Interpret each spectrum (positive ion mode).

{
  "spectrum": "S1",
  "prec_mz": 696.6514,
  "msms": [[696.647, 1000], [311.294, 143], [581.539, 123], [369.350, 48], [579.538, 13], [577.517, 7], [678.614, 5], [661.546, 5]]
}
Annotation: Tentative composition C43H86NO5+. It comes off at 484 s.
Candidates, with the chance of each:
- 0.41 2-hydroxyethyl-methyl-bis(2-octadecanoyloxyethyl)azanium, CCCCCCCCCCCCCCCCCC(=O)OCC[N+](C)(CCO)CCOC(=O)CCCCCCCCCCCCCCCCC as [M]+
- 0.04 CCCCCCCCCCCCCCCCCC(=O)OCCN(CCCO)CCOC(=O)CCCCCCCCCCCCCCCCC as [M+H]+
- 0.55 none of these
Peak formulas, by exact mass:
- 311.294 = C20H39O2+
- 369.350 = C27H45+
- 696.647 = C43H86NO5+ precursor

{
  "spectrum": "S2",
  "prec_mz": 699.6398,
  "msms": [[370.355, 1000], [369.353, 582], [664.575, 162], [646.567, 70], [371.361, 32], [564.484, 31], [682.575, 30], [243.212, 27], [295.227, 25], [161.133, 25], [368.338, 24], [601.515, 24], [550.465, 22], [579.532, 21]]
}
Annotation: Ranked ion formulas (unconfirmed): C45H83N2O3+ 0.12. It comes off at 522 s.

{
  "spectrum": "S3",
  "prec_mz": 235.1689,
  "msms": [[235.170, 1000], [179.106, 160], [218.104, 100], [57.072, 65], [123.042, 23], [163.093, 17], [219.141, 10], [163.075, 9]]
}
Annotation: Tentatively 3,5-Ditert-butyl-4-hydroxybenzaldehyde, CC(C)(C)c1cc(C=O)cc(C(C)(C)C)c1O or a related isomer (C15H22O2, [M+H]+). It comes off at 489 s.

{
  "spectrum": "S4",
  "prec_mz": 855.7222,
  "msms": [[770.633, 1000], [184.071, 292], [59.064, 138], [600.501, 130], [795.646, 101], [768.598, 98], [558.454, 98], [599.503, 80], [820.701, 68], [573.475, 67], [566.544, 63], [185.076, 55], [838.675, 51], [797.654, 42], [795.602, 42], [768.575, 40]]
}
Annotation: Tentative composition C53H95N2O6+. This ion alone may not settle the call. It comes off at 572 s.

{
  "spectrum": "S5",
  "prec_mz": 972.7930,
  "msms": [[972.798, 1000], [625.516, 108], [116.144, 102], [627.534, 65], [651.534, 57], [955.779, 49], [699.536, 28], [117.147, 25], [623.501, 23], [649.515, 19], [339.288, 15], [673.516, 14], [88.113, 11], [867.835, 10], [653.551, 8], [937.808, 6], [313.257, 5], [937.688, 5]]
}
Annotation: Tentative composition C63H106NO6+. It comes off at 611 s.
Peak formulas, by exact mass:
- 339.288 = C21H39O3+
- 623.501 = C41H67O4+
- 627.534 = C41H71O4+
- 651.534 = C43H71O4+
- 653.551 = C43H73O4+
- 699.536 = C47H71O4+
- 955.779 = C63H103O6+
- 972.798 = C63H106NO6+ precursor

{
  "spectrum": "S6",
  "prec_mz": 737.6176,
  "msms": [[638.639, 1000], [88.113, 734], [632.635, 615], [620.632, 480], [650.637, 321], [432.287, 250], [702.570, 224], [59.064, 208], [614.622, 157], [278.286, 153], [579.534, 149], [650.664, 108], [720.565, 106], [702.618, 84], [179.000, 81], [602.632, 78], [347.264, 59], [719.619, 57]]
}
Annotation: Tentative composition C47H81N2O4+. This ion alone may not settle the call. It comes off at 528 s.

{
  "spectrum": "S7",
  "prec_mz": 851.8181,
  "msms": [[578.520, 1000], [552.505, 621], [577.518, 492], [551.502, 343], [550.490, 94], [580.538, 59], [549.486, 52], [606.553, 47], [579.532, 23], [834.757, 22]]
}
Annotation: Tentative composition C53H107N2O5+. This ion alone may not settle the call. Much of the strong signal is not assigned to this ion. It comes off at 634 s.

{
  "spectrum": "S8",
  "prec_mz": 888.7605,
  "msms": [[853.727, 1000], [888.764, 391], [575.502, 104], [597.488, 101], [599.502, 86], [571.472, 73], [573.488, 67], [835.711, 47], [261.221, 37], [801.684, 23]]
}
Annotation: C55H102NO7+; most likely C55H98O7 as [M+NH4]+. No structure assigned. Likely class: Glycerolipids. It comes off at 537 s.
Peak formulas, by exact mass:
- 571.472 = C37H63O4+
- 573.488 = C37H65O4+
- 575.502 = C37H67O4+
- 599.502 = C39H67O4+
- 853.727 = C55H97O6+
- 888.764 = C55H102NO7+ precursor

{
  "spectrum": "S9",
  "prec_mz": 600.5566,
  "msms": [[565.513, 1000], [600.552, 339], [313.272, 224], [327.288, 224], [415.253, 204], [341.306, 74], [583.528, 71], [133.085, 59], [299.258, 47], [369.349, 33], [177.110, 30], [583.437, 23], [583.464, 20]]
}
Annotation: The ion is C36H74NO5+. This scan alone may not settle the call. It comes off at 487 s.

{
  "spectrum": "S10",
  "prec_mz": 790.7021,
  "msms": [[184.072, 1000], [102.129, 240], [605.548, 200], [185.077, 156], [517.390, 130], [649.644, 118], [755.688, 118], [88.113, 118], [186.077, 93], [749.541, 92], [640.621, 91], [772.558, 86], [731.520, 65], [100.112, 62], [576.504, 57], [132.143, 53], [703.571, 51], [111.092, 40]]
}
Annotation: Fragments with one fitting formula: 102.129 C6H16N+, 100.112 C6H14N+. It comes off at 552 s.

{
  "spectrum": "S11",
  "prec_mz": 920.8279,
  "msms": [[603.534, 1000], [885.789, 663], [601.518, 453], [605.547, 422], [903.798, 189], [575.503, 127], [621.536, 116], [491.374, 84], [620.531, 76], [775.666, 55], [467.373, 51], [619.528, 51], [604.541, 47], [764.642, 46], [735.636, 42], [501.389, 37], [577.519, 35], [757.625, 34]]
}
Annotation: Tentative composition C57H110NO7+. It comes off at 579 s.
Peak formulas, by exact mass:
- 467.373 = C28H51O5+
- 491.374 = C30H51O5+
- 575.503 = C37H67O4+
- 603.534 = C39H71O4+
- 619.528 = C39H71O5+
- 621.536 = C38H71NO5+•
- 764.642 = C46H86NO7+
- 885.789 = C57H105O6+
- 903.798 = C57H107O7+

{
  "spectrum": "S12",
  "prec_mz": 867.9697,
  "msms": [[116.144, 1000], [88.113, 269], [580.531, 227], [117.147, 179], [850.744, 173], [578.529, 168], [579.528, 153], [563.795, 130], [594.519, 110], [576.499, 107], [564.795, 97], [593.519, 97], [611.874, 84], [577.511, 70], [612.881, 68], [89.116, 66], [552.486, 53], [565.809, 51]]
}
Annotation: Fragments with one fitting formula: 116.144 C7H18N+, 88.113 C5H14N+. It comes off at 599 s.

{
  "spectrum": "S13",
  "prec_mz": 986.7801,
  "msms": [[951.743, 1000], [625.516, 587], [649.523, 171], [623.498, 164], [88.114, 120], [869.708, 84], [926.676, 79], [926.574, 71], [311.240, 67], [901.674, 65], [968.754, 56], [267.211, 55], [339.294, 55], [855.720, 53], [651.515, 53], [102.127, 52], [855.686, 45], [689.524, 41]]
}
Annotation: Precursor loses H2O + NH3 to 951.743. Fragments with one fitting formula: 102.127 C6H16N+. It comes off at 542 s.

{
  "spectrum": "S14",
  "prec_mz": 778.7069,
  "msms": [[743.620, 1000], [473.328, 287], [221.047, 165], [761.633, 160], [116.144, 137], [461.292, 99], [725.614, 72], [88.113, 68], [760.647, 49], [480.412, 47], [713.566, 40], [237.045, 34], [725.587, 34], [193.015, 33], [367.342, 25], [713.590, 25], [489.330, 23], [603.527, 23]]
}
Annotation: Fragments with one fitting formula: 116.144 C7H18N+, 88.113 C5H14N+. It comes off at 563 s.

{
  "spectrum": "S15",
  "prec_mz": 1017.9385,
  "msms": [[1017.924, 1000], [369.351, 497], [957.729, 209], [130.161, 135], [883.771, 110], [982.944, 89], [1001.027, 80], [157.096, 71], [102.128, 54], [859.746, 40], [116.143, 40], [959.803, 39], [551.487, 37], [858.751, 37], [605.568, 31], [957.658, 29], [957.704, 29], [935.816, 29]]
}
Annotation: Fragments with one fitting formula: 116.143 C7H18N+, 102.128 C6H16N+. It comes off at 644 s.

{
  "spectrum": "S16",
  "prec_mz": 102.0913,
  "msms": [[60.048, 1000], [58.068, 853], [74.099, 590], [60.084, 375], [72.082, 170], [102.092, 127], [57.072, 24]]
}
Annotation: Tentative composition C5H12NO+. It comes off at 576 s.

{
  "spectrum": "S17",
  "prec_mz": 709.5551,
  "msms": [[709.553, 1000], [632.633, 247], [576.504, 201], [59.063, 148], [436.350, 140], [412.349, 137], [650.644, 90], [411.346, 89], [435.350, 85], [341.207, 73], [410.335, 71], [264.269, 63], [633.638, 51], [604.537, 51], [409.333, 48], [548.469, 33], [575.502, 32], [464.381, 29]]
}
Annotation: Tentative composition C47H74NaO3+. This ion alone may not settle the call. It comes off at 533 s.

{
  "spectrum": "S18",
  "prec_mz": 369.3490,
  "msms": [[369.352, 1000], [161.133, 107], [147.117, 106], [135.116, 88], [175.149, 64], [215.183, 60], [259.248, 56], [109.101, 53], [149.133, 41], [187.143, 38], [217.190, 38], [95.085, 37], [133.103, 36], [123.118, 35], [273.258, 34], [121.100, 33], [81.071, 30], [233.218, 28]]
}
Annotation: [M+H-H2O]+ of C27H46O; best candidate, uncertain: Cholesterol, CC(C)CCCC(C)C1CCC2C3CC=C4CC(O)CCC4(C)C3CCC12C. It comes off at 621 s.

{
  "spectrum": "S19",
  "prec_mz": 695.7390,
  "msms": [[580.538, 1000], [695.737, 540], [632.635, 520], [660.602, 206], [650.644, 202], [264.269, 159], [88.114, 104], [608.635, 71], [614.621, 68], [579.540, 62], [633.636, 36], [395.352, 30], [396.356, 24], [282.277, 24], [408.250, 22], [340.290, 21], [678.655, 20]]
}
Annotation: Reads as inorganic or metal-containing ion. It comes off at 535 s.

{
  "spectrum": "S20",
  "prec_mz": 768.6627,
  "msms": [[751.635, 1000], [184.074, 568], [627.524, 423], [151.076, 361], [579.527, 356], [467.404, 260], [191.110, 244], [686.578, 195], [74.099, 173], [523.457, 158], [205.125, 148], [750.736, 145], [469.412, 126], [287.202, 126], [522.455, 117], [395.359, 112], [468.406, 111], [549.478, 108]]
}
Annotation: Unknown. It comes off at 569 s.

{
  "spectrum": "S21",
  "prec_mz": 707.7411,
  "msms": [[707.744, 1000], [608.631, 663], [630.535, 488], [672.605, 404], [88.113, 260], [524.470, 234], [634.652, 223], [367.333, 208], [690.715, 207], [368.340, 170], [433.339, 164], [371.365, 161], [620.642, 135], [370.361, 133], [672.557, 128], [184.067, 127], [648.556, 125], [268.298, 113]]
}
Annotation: Precursor loses NH3 to 690.715. It comes off at 530 s.

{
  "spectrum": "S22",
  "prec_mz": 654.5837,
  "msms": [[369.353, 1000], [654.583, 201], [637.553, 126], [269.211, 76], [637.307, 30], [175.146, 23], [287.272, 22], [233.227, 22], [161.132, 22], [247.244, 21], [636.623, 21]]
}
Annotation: Ranked ion formulas (unconfirmed): C43H76NO3+ 0.36. It comes off at 553 s.

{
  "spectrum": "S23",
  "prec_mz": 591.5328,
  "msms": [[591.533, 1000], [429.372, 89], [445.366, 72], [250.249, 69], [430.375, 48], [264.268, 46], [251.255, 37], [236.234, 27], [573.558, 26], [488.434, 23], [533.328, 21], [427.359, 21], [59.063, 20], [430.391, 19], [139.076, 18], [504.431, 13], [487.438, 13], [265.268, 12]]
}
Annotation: Tentative composition C38H71O4+. The call may need more than this one scan. It comes off at 491 s.

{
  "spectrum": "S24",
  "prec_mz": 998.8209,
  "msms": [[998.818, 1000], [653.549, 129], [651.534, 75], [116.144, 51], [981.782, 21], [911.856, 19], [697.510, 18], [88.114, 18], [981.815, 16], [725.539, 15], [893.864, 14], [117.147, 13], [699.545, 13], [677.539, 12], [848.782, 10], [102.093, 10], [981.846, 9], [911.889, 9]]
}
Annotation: Tentative composition C65H108NO6+. This scan alone may not settle the call. It comes off at 616 s.
Peak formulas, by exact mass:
- 651.534 = C43H71O4+
- 653.549 = C43H73O4+
- 697.510 = C46H67NO4+•
- 699.545 = C43H73NO6+•
- 725.539 = C48H71NO4+•
- 981.815 = C65H107NO5+•
- 998.818 = C65H108NO6+ precursor

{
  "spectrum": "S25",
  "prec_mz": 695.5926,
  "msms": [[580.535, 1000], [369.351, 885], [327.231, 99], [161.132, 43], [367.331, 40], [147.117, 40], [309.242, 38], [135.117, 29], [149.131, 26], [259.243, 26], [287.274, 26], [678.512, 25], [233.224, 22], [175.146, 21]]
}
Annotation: Ranked ion formulas (unconfirmed): C41H79N2O6+ 0.24. It comes off at 545 s.

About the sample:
Method: positive mode
Run type: pooled QC
Project: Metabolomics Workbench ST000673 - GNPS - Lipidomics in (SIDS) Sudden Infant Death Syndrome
